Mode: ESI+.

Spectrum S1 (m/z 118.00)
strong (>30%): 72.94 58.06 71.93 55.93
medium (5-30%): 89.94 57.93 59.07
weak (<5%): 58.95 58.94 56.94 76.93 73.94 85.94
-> Reads as inorganic or metal-containing ion. This scan alone may not settle the call. Estimated probability 0.78. Eluted at 1.6 min.

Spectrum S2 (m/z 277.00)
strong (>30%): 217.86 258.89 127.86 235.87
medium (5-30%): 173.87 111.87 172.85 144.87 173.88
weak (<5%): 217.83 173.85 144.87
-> Reads as inorganic or metal-containing ion. This scan alone may not settle the call. Estimated probability 0.78. Eluted at 1.7 min.

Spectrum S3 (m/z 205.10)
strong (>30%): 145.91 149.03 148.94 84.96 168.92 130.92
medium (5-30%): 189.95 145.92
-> Reads as inorganic or metal-containing ion. This scan alone may not settle the call. Estimated probability 0.78. Eluted at 1.7 min.

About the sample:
Acquired on: ABI Sciex 5600 TripleTOF
Run type: standard
This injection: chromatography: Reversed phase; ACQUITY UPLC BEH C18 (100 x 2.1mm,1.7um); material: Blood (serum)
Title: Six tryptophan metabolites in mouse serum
